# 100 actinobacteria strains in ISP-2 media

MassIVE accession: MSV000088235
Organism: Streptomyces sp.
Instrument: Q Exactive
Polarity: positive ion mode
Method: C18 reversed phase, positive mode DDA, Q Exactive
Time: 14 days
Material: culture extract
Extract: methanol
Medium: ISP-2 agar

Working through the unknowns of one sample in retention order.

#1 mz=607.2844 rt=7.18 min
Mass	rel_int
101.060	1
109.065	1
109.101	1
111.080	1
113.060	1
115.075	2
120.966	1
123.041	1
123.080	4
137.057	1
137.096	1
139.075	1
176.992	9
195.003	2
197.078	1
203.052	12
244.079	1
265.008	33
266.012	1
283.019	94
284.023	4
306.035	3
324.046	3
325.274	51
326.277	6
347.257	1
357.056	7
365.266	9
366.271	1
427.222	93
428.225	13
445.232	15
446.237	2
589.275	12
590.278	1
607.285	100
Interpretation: Precursor loses H2O to 589.275, C6H10O5 to 445.232, C6H12O6 to 427.222. Tentatively the lipid LPI 17:1 (C26H49O12P, [M+Na]+).

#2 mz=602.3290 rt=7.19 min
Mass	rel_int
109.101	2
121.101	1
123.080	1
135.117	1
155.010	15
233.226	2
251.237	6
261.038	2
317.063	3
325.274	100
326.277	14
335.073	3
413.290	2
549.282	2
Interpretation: Likely the lipid LPI 17:1 (C26H49O12P, [M+NH4]+).

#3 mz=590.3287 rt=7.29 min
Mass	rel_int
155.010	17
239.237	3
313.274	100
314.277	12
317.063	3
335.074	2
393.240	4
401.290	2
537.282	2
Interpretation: Likely the lipid LPI 16:0 (C25H49O12P, [M+NH4]+).

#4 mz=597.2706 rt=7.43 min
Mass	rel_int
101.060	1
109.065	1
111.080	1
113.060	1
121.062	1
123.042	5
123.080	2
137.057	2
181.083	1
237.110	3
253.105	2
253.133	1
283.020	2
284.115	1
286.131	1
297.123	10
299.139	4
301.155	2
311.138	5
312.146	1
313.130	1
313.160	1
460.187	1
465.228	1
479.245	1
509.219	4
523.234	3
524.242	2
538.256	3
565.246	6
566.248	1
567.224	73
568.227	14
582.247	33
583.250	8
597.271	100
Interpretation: Fragment formulas: 567.224 C32H31N4O6+, 297.123 C17H17N2O3+. Tentative composition C34H37N4O6+.

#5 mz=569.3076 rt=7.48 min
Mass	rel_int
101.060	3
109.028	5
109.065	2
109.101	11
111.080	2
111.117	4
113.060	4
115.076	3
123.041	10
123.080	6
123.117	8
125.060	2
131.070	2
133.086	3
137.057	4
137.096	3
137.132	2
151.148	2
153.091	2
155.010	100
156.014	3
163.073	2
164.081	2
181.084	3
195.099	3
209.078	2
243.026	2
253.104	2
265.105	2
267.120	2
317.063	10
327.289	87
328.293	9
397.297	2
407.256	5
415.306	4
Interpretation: Main product ions: 327.289 C20H39O3+, 317.063 C9H18O10P+, 155.010 C3H8O5P+, 109.101 C8H13+. Tentatively the lipid LPI 17:0 (C26H51O12P, [M+H-H2O]+).

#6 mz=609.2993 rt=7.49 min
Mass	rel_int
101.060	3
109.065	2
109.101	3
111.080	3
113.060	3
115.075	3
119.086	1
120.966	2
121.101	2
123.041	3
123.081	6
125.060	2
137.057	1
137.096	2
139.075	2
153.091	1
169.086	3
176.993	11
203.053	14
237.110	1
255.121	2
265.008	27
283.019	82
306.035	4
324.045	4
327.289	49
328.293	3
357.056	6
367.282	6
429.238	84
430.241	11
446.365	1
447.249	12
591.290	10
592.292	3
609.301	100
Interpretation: Precursor loses H2O to 591.290, C6H10O5 to 447.249, C6H12O6 to 429.238. Main product ions: 429.238 C20H39NaO6P+, 327.289 C20H39O3+, 283.019 C6H13NaO9P+, 265.008 C6H11NaO8P+, 203.053 C6H12NaO6+, 176.993 C3H7NaO5P+. Likely formula C26H51O12P ([M+Na]+, ion C26H51NaO12P+). Likely class: Glycerophospholipids.

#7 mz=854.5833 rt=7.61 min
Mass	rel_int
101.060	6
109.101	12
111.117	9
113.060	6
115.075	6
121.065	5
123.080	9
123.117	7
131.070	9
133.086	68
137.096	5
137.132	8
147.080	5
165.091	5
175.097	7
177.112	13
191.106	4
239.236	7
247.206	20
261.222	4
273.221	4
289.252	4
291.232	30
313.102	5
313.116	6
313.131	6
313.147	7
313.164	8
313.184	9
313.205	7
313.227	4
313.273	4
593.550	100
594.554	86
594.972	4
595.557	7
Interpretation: [M+NH4]+ of C43H80O15; best candidate, uncertain: CCCCCCCCCc1ccc(OCCOCCOCCOCCOCCOCCOCCOCCOCCOCCOCCOCCOCCOCCO)cc1.
Possible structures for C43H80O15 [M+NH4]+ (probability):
CCCCCCCCCc1ccc(OCCOCCOCCOCCOCCOCCOCCOCCOCCOCCOCCOCCOCCOCCO)cc1 0.69
other 0.31

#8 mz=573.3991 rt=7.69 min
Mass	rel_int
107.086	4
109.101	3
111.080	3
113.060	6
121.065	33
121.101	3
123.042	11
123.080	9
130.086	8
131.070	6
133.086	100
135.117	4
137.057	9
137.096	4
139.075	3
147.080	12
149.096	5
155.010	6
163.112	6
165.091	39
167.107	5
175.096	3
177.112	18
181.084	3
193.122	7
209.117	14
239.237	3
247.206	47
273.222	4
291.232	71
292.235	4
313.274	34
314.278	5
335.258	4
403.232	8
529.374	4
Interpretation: Tentatively CCCCCCCCCc1ccc(OCCOCCOCCOCCOCCOCCOCCOCCO)cc1 or a related isomer (C31H56O9, [M+H]+).
Possible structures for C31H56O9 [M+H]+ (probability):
CCCCCCCCCc1ccc(OCCOCCOCCOCCOCCOCCOCCOCCO)cc1 0.36
other 0.64
